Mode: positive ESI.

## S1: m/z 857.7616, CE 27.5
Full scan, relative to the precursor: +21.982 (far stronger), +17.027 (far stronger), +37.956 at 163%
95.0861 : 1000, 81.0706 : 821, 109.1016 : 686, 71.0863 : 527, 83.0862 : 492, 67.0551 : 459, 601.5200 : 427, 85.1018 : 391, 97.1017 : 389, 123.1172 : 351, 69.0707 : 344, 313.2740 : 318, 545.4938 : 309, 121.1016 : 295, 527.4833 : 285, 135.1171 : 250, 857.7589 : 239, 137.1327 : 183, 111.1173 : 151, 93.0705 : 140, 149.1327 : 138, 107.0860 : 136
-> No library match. Formula: undetermined. By mass alone: 137.1327 C10H17+, 111.1173 C8H15+, 109.1016 C8H13+, 107.0860 C8H11+, 97.1017 C7H13+, 95.0861 C7H11+, 93.0705 C7H9+, 85.1018 C6H13+, 83.0862 C6H11+, 81.0706 C6H9+, 71.0863 C5H11+, 69.0707 C5H9+, 67.0551 C5H7+. It comes off at 1250 s.

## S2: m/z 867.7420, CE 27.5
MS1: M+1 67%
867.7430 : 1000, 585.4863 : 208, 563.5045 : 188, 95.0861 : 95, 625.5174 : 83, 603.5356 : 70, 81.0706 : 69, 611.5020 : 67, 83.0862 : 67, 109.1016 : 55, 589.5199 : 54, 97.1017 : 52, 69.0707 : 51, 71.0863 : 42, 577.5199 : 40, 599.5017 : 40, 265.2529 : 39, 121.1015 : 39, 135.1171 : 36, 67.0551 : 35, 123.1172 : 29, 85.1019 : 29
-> Ion formula probably C54H100NaO6+. It comes off at 1261 s.
Peak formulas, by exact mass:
  67.0551: C5H7+
  69.0707: C5H9+
  71.0863: C5H11+
  81.0706: C6H9+
  83.0862: C6H11+
  85.1019: C6H13+
  95.0861: C7H11+
  97.1017: C7H13+
  109.1016: C8H13+
  585.4863: C36H66NaO4+
  599.5017: C37H68NaO4+
  611.5020: C38H68NaO4+
  625.5174: C39H70NaO4+
  867.7430: C54H100NaO6+ (precursor)

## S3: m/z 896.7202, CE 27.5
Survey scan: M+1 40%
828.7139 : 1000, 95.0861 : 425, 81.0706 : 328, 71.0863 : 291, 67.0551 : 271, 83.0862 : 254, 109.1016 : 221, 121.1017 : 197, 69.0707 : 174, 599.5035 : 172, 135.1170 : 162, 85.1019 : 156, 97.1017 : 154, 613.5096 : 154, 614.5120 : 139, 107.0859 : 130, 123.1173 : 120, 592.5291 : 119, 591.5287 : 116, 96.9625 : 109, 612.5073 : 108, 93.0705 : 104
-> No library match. Formula: undetermined. By mass alone: 109.1016 C8H13+, 107.0859 C8H11+, 97.1017 C7H13+, 95.0861 C7H11+, 93.0705 C7H9+, 85.1019 C6H13+, 83.0862 C6H11+, 81.0706 C6H9+, 71.0863 C5H11+, 69.0707 C5H9+, 67.0551 C5H7+. It comes off at 1258 s.

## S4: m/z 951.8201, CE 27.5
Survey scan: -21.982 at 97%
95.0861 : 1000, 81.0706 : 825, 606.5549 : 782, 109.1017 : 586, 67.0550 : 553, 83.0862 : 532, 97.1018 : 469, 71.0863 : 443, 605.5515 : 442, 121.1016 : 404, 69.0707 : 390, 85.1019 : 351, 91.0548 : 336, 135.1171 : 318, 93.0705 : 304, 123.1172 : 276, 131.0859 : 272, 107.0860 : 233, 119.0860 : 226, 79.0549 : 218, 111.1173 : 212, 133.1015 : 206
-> Ion formula probably C61H108NO6+. It comes off at 1254 s.

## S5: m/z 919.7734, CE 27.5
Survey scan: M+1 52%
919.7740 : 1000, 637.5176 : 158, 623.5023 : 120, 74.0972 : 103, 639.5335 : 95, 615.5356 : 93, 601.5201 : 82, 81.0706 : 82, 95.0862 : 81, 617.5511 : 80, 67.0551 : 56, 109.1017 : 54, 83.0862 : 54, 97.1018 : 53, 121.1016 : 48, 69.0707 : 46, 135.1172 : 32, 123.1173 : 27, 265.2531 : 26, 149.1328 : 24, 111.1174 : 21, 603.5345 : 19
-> Ion C58H104NaO6+, likely [M+Na]+ of C58H104O6; structure open. Likely class: Glycerolipids. It comes off at 1263 s.
Peak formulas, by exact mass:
  67.0551: C5H7+
  69.0707: C5H9+
  81.0706: C6H9+
  83.0862: C6H11+
  95.0862: C7H11+
  97.1018: C7H13+
  109.1017: C8H13+
  111.1174: C8H15+
  265.2531: C18H33O+
  603.5345: C37H72NaO4+
  623.5023: C39H68NaO4+
  637.5176: C40H70NaO4+
  639.5335: C40H72NaO4+
  919.7740: C58H104NaO6+ (precursor)

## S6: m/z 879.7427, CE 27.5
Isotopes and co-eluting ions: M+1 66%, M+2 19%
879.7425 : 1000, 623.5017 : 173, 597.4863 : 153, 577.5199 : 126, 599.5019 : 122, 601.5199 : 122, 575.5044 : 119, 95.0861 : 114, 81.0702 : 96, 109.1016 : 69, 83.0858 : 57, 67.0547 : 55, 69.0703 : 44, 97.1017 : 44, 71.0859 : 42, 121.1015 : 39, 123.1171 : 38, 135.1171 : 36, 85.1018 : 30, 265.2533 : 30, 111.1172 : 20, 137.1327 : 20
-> Ion formula C55H100NaO6+; adduct and structure open. Likely class: Glycerolipids. It comes off at 1248 s.
Peak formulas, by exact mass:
  67.0547: C5H7+
  69.0703: C5H9+
  71.0859: C5H11+
  81.0702: C6H9+
  83.0858: C6H11+
  85.1018: C6H13+
  95.0861: C7H11+
  97.1017: C7H13+
  109.1016: C8H13+
  111.1172: C8H15+
  137.1327: C10H17+
  265.2533: C18H33O+
  597.4863: C37H66NaO4+
  599.5019: C37H68NaO4+
  879.7425: C55H100NaO6+ (precursor)

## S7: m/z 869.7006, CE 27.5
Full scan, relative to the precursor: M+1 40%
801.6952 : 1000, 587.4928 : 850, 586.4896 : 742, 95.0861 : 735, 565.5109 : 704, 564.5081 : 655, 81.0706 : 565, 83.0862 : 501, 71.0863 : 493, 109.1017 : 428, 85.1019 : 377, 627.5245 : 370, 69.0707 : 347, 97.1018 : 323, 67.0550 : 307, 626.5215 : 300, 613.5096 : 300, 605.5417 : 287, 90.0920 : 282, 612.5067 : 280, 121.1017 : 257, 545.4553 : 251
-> Ion formula C53H98KO6+; adduct and structure open. Another ion of the same compound would help confirm this. It comes off at 1260 s.

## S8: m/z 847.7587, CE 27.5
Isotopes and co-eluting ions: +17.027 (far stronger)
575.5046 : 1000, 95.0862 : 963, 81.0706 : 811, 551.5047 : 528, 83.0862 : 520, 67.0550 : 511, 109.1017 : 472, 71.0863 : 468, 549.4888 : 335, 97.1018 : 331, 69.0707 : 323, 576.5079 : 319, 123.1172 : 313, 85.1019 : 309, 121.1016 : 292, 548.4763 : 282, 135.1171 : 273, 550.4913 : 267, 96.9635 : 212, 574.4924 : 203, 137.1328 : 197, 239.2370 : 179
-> Ion formula probably C53H100NO6+. It comes off at 1252 s.

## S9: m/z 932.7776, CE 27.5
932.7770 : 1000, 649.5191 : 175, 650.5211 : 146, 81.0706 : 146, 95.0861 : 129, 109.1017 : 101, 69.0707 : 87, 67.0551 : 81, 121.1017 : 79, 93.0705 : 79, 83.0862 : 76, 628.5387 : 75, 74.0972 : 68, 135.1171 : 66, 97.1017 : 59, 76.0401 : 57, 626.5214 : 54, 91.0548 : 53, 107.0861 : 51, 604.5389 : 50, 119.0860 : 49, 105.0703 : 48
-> Ion formula probably C59H104NaO6+. It comes off at 1250 s.

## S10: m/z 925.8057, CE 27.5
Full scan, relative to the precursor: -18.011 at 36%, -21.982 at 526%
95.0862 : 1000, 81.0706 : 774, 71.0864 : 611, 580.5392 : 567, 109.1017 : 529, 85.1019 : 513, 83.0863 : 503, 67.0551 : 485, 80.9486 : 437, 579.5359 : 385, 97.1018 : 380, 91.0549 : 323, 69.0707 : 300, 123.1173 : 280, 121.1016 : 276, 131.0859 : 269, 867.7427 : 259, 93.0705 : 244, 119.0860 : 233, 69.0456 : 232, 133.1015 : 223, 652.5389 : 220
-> Ion formula probably C59H106NO6+. It comes off at 1265 s.

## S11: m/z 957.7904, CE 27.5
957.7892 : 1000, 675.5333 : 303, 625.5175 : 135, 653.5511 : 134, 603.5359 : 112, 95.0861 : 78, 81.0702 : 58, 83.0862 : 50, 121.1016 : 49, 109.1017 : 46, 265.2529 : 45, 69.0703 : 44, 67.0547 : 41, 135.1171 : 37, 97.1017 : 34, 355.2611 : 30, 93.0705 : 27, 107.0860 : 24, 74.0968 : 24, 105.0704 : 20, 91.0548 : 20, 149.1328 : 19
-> Ion formula probably C61H106NaO6+. It comes off at 1255 s.
Peak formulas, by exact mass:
  67.0547: C5H7+
  69.0703: C5H9+
  81.0702: C6H9+
  83.0862: C6H11+
  91.0548: C7H7+
  93.0705: C7H9+
  95.0861: C7H11+
  97.1017: C7H13+
  105.0704: C8H9+
  107.0860: C8H11+
  109.1017: C8H13+
  265.2529: C18H33O+
  625.5175: C39H70NaO4+
  675.5333: C43H72NaO4+
  957.7892: C61H106NaO6+ (precursor)

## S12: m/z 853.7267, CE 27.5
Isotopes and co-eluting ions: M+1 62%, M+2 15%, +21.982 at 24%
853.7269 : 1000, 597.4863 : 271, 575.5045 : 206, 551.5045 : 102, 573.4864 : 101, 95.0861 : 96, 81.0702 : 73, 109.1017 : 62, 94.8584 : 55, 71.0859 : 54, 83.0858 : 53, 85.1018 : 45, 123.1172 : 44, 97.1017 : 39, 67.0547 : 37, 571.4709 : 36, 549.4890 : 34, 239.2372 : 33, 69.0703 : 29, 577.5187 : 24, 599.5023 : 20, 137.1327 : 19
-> Ion formula probably C53H98NaO6+. It comes off at 1254 s.
Peak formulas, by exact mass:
  67.0547: C5H7+
  69.0703: C5H9+
  71.0859: C5H11+
  81.0702: C6H9+
  83.0858: C6H11+
  85.1018: C6H13+
  95.0861: C7H11+
  97.1017: C7H13+
  109.1017: C8H13+
  137.1327: C10H17+
  239.2372: C16H31O+
  571.4709: C35H64NaO4+
  573.4864: C35H66NaO4+
  577.5187: C35H70NaO4+
  597.4863: C37H66NaO4+
  599.5023: C37H68NaO4+
  853.7269: C53H98NaO6+ (precursor)

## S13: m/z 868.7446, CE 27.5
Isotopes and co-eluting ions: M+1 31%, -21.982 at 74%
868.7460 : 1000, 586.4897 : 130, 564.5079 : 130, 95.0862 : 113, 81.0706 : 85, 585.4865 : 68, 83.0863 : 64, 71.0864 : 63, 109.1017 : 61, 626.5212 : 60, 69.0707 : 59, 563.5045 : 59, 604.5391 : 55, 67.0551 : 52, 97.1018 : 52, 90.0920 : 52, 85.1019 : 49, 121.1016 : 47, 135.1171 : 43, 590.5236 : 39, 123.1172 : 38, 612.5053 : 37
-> Ion formula probably C54H100NaO6+. Likely class: Glycerolipids. The selected precursor is its M+1 isotope peak. It comes off at 1258 s.

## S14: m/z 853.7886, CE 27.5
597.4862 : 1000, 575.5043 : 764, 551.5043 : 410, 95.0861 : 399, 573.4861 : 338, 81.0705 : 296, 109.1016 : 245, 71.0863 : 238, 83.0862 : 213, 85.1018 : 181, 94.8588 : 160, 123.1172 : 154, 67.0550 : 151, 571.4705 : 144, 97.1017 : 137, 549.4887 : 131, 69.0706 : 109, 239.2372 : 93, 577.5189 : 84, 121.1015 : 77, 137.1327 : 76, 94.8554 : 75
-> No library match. Formula: undetermined. By mass alone: 137.1327 C10H17+, 109.1016 C8H13+, 97.1017 C7H13+, 95.0861 C7H11+, 85.1018 C6H13+, 83.0862 C6H11+, 81.0705 C6H9+, 71.0863 C5H11+, 69.0706 C5H9+, 67.0550 C5H7+. The spectrum may be mixed. It comes off at 1255 s.

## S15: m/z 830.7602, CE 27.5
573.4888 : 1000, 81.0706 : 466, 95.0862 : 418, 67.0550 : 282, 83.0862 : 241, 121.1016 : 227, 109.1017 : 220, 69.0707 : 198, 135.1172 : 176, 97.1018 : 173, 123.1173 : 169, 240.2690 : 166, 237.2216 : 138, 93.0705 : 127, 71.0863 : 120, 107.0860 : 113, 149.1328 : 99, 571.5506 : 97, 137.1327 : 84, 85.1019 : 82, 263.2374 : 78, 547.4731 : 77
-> Ion formula probably C53H100NO5+. It comes off at 1247 s.
Peak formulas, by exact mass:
  67.0550: C5H7+
  69.0707: C5H9+
  71.0863: C5H11+
  81.0706: C6H9+
  83.0862: C6H11+
  85.1019: C6H13+
  93.0705: C7H9+
  95.0862: C7H11+
  97.1018: C7H13+
  107.0860: C8H11+
  109.1017: C8H13+
  137.1327: C10H17+
  237.2216: C16H29O+
  240.2690: C16H34N+
  263.2374: C18H31O+
  547.4731: C35H63O4+
  573.4888: C37H65O4+

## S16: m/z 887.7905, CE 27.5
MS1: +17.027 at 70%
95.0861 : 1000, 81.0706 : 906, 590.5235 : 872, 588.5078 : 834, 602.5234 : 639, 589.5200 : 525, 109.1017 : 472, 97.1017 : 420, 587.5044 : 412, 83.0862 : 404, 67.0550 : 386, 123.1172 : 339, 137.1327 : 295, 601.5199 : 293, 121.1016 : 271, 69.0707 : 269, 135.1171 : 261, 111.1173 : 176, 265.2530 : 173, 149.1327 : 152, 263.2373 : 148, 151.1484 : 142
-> Ion formula probably C56H104NO6+. It comes off at 1257 s.

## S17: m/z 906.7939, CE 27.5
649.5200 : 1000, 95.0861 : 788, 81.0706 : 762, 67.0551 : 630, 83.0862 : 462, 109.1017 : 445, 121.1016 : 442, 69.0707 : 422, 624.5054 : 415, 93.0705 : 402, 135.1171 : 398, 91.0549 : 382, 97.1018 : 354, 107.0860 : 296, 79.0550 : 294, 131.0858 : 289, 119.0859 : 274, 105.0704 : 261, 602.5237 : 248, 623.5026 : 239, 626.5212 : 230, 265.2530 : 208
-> Ion formula probably C57H105NNaO5+. Another ion of the same compound would help confirm this. The spectrum may be mixed. It comes off at 1263 s.
Peak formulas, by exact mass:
  67.0551: C5H7+
  69.0707: C5H9+
  79.0550: C6H7+
  81.0706: C6H9+
  83.0862: C6H11+
  91.0549: C7H7+
  93.0705: C7H9+
  95.0861: C7H11+
  97.1018: C7H13+
  105.0704: C8H9+
  107.0860: C8H11+
  109.1017: C8H13+
  119.0859: C9H11+
  131.0858: C10H11+
  265.2530: C18H33O+
  623.5026: C39H68NaO4+
  649.5200: C41H70NaO4+

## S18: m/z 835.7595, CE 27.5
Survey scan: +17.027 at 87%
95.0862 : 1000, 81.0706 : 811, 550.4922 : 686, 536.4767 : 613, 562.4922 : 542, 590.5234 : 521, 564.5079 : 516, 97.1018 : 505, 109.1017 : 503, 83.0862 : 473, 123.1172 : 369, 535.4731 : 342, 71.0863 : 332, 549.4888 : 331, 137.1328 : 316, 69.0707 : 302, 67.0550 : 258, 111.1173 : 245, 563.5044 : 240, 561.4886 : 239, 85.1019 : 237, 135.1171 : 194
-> Ion formula probably C52H100NO6+. It comes off at 1262 s.

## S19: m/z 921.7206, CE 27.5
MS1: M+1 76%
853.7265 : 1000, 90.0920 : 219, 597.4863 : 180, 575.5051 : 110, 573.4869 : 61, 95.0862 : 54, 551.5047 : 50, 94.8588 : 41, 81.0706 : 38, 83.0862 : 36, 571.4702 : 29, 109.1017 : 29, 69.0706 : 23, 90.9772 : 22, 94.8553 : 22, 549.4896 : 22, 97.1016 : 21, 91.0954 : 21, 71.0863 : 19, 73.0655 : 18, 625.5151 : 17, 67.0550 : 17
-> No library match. Formula: undetermined. By mass alone: 95.0862 C7H11+, 90.0920 C4H12NO+. It comes off at 1253 s.

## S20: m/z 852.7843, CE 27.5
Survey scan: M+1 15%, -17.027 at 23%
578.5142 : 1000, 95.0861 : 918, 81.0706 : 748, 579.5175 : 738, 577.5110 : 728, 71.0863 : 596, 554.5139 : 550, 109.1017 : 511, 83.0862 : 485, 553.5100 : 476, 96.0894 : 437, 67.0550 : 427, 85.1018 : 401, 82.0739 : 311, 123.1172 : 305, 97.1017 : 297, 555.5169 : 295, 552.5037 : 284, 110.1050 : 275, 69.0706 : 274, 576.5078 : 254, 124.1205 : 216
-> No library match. Formula: undetermined. By mass alone: 109.1017 C8H13+, 97.1017 C7H13+, 95.0861 C7H11+, 85.1018 C6H13+, 83.0862 C6H11+, 81.0706 C6H9+, 71.0863 C5H11+, 69.0706 C5H9+, 67.0550 C5H7+. It comes off at 1254 s.

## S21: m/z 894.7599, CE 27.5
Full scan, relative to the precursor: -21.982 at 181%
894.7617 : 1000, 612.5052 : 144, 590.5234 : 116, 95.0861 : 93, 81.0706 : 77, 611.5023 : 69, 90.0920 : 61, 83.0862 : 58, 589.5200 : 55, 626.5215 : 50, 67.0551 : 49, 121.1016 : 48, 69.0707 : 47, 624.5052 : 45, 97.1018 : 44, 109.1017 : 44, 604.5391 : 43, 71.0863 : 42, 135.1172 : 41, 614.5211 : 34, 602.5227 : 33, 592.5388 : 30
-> Ion formula probably C56H102NaO6+. Likely class: Glycerolipids. The selected precursor is its M+1 isotope peak. It comes off at 1252 s.

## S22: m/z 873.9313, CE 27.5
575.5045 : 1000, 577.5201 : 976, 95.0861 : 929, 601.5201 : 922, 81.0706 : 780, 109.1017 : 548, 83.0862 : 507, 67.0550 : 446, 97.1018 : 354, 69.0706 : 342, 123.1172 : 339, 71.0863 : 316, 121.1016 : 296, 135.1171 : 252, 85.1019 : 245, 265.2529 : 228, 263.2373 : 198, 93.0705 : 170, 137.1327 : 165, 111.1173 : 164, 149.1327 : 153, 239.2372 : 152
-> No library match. Formula: undetermined. By mass alone: 137.1327 C10H17+, 111.1173 C8H15+, 109.1017 C8H13+, 97.1018 C7H13+, 95.0861 C7H11+, 93.0705 C7H9+, 85.1019 C6H13+, 83.0862 C6H11+, 81.0706 C6H9+, 71.0863 C5H11+, 69.0706 C5H9+, 67.0550 C5H7+. It comes off at 1247 s.

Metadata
Organism or sample type: Homo sapiens
MS platform: Thermo Q Exactive Orbitrap
Clinical group: healthy
Material: adipose tissue
Extract: hexane phase (neutral lipids)
Sample metadata: sample source: Gluteal WAT; chromatography: Reversed phase; Thermo Accucore C18 (150 x 2.1mm,2.6um); extraction phase: HEX
Dataset: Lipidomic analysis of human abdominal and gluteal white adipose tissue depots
